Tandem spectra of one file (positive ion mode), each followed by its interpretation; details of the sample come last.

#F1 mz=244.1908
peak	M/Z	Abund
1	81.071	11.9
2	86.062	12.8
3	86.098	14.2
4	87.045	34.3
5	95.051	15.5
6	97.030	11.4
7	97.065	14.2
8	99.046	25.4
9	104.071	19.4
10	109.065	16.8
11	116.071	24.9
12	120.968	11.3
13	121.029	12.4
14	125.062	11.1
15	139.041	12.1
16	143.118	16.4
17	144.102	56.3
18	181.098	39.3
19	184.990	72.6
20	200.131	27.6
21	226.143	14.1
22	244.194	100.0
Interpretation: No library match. No formula scored well. Small ions: 144.102 C7H14NO2+, 116.071 C5H10NO2+, 104.071 C4H10NO2+, 97.065 C6H9O+, 87.045 C4H7O2+. Retention 36 s.

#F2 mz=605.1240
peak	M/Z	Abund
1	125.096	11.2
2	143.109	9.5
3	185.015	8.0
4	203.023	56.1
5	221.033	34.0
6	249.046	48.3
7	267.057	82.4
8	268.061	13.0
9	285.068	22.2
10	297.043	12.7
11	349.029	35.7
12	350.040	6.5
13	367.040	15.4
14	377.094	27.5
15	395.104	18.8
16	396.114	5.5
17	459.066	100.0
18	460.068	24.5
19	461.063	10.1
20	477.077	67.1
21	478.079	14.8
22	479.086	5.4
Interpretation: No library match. No formula scored well. Precursor loses C6H10O4 to 459.066. Small ions: 125.096 C8H13O+. Retention 57 s.

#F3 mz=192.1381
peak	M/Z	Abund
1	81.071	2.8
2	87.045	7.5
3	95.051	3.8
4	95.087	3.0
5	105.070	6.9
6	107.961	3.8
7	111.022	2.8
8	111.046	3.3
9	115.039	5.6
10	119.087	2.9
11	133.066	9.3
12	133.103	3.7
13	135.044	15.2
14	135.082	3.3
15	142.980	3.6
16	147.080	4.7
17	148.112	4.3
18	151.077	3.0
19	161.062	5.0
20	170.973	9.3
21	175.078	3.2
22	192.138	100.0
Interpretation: Tentative composition C12H18NO+. This spectrum alone may not be enough to confirm it. Retention 76 s.

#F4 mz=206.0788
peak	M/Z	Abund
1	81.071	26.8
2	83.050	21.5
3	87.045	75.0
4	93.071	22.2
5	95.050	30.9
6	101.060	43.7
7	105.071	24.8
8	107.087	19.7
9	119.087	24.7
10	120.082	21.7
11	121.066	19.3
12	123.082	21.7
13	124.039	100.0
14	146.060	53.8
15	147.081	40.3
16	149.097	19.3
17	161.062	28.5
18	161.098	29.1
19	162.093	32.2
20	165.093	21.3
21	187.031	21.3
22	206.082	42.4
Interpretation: Ion formula C9H13NNaO3+; adduct and structure open. Another ion of the same compound would help confirm this. Retention 50 s.

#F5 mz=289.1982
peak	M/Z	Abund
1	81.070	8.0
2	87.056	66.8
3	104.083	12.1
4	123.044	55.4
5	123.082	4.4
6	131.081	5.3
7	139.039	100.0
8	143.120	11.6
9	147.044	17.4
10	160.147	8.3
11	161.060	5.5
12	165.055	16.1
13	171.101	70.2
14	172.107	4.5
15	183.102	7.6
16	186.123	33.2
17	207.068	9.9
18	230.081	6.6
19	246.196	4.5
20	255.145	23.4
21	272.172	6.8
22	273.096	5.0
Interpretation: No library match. No formula scored well. Small ions: 87.056 C3H7N2O+, 81.070 C6H9+. Retention 58 s.

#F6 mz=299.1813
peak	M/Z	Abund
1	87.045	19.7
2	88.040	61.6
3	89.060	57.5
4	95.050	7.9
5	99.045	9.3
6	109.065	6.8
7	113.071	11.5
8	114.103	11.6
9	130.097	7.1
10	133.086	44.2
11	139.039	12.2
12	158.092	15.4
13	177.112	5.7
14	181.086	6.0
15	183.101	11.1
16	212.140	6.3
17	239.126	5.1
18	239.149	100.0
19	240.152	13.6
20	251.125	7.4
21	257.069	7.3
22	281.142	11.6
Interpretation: [M+NH4]+ of C11H23NO7, probably NC(=O)OCCOCCOCCOCCOCCO. Estimated probability 0.70. Retention 91 s.
Structure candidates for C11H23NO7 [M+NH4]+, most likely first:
NC(=O)OCCOCCOCCOCCOCCO (0.70)
something else (0.30)
Annotated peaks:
251.125 = C9H19N2O6+ (loss of C2H8O)
239.149 = C10H23O6+ (piece *OCCOCCOCCOCCOCCO)
183.101 = C10H15O3+
181.086 = C10H13O3+
177.112 = C8H17O4+ (piece *CCOCCOCCOCCO)
139.039 = C7H7O3+
113.071 = C5H9N2O+
109.065 = C7H9O+
99.045 = C5H7O2+
95.050 = C6H7O+
89.060 = C4H9O2+ (piece *CCOCCO)
88.040 = C3H6NO2+
87.045 = C4H7O2+

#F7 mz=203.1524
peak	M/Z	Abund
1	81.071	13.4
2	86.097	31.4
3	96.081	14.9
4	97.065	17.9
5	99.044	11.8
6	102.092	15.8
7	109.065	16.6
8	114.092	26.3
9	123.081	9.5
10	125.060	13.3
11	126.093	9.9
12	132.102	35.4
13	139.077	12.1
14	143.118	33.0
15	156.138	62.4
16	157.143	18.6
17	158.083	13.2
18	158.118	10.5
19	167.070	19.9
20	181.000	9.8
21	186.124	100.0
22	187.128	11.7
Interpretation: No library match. No formula scored well. Small ions: 158.118 C8H16NO2+, 132.102 C6H14NO2+, 114.092 C6H12NO+, 102.092 C5H12NO+, 96.081 C6H10N+, 86.097 C5H12N+, 81.071 C6H9+. Retention 46 s.

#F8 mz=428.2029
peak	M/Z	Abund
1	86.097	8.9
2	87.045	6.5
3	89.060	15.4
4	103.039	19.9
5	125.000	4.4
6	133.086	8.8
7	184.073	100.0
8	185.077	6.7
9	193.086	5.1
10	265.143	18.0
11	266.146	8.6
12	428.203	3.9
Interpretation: A weak lead: LPC 9:1;O2, C17H34NO9P, [M+H]+. Estimated probability 0.60. Retention 130 s.
Annotated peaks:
428.203 = C17H35NO9P+ (precursor)
265.143 = C15H21O4+
193.086 = C11H13O3+
184.073 = C5H15NO4P+
125.000 = C2H6O4P+
103.039 = C4H7O3+
89.060 = C4H9O2+
87.045 = C4H7O2+
86.097 = C5H12N+

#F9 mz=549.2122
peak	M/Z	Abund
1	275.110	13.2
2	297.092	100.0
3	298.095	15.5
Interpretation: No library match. No formula scored well. Retention 68 s.

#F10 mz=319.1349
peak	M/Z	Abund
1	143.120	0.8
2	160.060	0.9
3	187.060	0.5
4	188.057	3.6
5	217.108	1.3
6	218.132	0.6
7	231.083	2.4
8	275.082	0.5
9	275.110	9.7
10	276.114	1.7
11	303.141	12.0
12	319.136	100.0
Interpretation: Likely formula C12H24O8 ([M+Na]+, ion C12H24NaO8+). Retention 92 s.

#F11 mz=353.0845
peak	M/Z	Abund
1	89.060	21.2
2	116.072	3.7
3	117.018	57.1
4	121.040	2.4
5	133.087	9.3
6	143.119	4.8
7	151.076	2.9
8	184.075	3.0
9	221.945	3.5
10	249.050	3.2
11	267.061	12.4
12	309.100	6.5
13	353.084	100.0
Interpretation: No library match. No formula scored well. Small ions: 151.076 C9H11O2+, 89.060 C4H9O2+. Retention 82 s.

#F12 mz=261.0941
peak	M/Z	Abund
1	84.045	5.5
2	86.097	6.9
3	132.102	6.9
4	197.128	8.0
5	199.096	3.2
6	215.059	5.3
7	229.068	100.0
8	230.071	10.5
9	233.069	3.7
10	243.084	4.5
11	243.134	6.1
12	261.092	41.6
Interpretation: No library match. Ranked ion formulas (unconfirmed): C15H17O2S+ (score 0.17, explains 35%). Precursor loses CH4O to 229.068. Retention 49 s.

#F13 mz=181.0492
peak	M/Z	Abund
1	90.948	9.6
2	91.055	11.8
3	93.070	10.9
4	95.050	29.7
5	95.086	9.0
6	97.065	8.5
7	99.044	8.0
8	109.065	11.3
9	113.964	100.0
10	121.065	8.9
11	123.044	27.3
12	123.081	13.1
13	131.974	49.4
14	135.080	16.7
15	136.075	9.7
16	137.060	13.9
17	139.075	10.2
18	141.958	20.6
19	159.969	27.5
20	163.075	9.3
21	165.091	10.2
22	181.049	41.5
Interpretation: Tentative composition C9H9O4+. This spectrum alone may not be enough to confirm it. Some main peaks are unassigned, so the spectrum may be mixed. Retention 39 s.

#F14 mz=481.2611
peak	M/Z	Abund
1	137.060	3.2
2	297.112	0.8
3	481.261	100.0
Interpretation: [M+Na]+ of C20H42O11, probably decaethylene glycol, OCCOCCOCCOCCOCCOCCOCCOCCOCCOCCO. Likely class: Organooxygen compounds. Another ion of the same compound would help confirm this. Estimated probability 0.85. Retention 135 s.
Annotated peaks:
481.261 = C20H42NaO11+ (precursor)
137.060 = C8H9O2+

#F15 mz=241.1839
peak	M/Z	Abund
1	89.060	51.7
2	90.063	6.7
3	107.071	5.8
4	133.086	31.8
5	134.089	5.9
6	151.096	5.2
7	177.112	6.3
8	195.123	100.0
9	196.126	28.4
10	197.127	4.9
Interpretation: [M+NH4]+ of C10H22O5, probably 3,6,9,12-Tetraoxatetradecan-1-ol, CCOCCOCCOCCOCCO. What was isolated is the M+1 isotope of that ion. Estimated probability 0.71. Retention 36 s.

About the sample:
Organism: Homo sapiens
Acquired on: Q Exactive
Preparation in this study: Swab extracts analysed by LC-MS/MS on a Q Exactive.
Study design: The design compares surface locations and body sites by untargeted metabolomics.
Sample metadata: material: skin swab
Title: MS Human habitat Group 3
MassIVE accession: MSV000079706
